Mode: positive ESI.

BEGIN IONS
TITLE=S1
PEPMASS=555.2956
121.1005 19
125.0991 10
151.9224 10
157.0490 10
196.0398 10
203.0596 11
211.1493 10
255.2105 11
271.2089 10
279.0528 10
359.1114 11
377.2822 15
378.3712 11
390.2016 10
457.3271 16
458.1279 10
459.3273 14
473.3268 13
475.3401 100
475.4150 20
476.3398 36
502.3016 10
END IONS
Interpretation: Likely formula C27H48O8S ([M+Na]+, ion C27H48NaO8S+). Likely class: Steroids and steroid derivatives. (p = 0.74). Retention time: 5.3 min.
Annotated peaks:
  m/z 475.3401 C27H48NaO5+ loss of SO3
  m/z 457.3271 C27H46NaO4+ loss of H2O4S
  m/z 359.1114 C14H24NaO7S+
  m/z 279.0528 C10H15O7S+
  m/z 271.2089 C16H31OS+
  m/z 255.2105 C19H27+
  m/z 157.0490 C7H9O4+
  m/z 121.1005 C9H13+

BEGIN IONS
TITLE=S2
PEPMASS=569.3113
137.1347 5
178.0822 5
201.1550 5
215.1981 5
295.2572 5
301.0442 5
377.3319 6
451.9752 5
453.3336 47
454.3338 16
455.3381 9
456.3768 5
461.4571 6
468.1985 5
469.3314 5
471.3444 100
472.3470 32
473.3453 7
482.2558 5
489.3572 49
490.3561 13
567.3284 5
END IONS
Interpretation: Likely formula C28H50O8S ([M+Na]+, ion C28H50NaO8S+). Likely class: Steroids and steroid derivatives. (p = 0.80). Retention time: 5.6 min.
Annotated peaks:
  m/z 489.3572 C28H50NaO5+ loss of SO3
  m/z 471.3444 C28H48NaO4+ loss of H2O4S

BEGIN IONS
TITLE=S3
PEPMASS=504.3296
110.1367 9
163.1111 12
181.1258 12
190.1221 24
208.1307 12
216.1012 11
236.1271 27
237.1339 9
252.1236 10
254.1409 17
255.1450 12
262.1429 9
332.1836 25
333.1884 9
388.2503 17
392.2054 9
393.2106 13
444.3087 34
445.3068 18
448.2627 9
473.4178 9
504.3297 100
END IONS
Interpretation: Likely formula C27H47NO6 ([M+Na]+, ion C27H47NNaO6+). This scan alone may not settle the call. (p = 0.82). Retention time: 8.9 min.
Annotated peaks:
  m/z 504.3297 C27H47NNaO6+ precursor
  m/z 444.3087 C25H43NNaO4+ loss of C2H4O2
  m/z 393.2106 C19H32NNaO6+•
  m/z 392.2054 C19H31NNaO6+
  m/z 332.1836 C17H27NNaO4+
  m/z 252.1236 C13H18NO4+
  m/z 237.1339 C10H21O6+
  m/z 216.1012 C13H14NO2+
  m/z 208.1307 C10H19NNaO2+
  m/z 190.1221 C12H16NO+
  m/z 163.1111 C11H15O+

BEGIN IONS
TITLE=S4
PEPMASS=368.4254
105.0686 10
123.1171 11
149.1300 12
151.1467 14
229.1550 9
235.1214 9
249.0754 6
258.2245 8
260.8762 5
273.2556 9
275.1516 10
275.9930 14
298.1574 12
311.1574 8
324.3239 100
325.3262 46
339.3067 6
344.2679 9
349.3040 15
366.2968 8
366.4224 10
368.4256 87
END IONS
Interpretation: Ion formula probably C25H54N+. This scan alone may not settle the call. Much of the strong signal is not assigned to this ion. Retention time: 9.1 min.

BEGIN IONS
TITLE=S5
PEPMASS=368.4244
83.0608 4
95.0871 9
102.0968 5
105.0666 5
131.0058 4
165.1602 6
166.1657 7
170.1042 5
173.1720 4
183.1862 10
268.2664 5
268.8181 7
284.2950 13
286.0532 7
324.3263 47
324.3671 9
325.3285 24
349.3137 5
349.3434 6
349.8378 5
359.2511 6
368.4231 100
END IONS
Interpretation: Ion formula probably C25H54N+. Retention time: 10.5 min.

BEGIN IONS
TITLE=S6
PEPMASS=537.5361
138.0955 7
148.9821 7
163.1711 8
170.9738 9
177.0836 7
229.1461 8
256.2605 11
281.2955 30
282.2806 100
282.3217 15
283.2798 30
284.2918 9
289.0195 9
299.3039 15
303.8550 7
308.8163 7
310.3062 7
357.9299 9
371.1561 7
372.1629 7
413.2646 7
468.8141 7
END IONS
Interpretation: Ion formula probably C34H69N2O2+. (p = 0.57). Retention time: 10.7 min.
Structure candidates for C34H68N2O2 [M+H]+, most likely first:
  N-[2-(hexadecanoylamino)ethyl]hexadecanamide, CCCCCCCCCCCCCCCC(=O)NCCNC(=O)CCCCCCCCCCCCCCC (0.38)
  none of these (0.62)
Annotated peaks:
  m/z 299.3039 C18H39N2O+
  m/z 282.2806 C18H36NO+
  m/z 281.2955 C18H37N2+

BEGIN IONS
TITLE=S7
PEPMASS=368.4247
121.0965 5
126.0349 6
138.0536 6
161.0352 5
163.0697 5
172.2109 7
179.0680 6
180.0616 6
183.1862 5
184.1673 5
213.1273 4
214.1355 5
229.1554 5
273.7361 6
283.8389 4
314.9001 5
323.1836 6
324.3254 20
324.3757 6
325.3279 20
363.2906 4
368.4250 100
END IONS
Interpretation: Ion formula probably C25H54N+. Retention time: 10.8 min.

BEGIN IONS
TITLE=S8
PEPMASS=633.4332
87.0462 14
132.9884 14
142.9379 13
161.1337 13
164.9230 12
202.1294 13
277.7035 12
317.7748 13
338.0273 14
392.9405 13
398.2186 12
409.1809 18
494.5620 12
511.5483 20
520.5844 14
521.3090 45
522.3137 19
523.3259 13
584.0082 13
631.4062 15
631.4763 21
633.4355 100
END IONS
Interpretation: Ion formula probably C35H62NaO8+. This scan alone may not settle the call. Much of the strong signal is not assigned to this ion. Retention time: 10.9 min.

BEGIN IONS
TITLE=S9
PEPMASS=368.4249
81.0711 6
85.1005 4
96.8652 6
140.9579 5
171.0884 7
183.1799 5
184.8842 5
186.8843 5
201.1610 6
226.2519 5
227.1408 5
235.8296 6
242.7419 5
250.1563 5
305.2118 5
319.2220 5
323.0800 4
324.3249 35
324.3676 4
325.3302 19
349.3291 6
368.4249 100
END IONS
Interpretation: Ion formula probably C25H54N+. This scan alone may not settle the call. Retention time: 11.0 min.

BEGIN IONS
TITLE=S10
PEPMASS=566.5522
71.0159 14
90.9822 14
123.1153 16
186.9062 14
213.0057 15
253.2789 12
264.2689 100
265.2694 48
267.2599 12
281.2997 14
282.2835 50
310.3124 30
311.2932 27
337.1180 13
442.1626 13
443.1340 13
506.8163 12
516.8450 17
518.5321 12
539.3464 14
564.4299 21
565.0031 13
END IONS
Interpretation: Likely the lipid Cer 36:1;O2 (C36H71NO3, [M+H]+). Much of the strong signal is not assigned to this ion. Retention time: 11.4 min.

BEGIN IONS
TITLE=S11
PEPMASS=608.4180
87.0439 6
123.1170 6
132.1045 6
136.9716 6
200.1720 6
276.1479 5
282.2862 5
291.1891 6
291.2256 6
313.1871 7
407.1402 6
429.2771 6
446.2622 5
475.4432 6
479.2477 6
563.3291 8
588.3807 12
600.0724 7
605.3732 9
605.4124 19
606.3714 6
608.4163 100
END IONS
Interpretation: Fragments with one fitting formula: 123.1170 C9H15+, 87.0439 C4H7O2+. Formula: undetermined. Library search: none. Retention time: 12.0 min.

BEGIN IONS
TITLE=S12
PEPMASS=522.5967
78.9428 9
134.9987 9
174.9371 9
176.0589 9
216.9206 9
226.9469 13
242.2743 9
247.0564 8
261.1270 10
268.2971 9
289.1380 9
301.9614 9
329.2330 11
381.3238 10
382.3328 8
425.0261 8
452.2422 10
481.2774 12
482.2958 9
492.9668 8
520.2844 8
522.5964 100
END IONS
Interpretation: Ion formula probably C36H76N+. Retention time: 12.1 min.

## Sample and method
Organism: Mus musculus
Acquired on: maXis
Study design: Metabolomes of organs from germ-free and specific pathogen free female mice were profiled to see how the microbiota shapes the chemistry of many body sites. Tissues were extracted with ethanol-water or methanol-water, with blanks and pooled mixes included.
Extract: ethanol-water (9:1)
Sex: female
Health: healthy
Method: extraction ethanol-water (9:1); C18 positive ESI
Genotype: germ free
Data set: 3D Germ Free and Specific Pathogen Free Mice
Tags: mouse
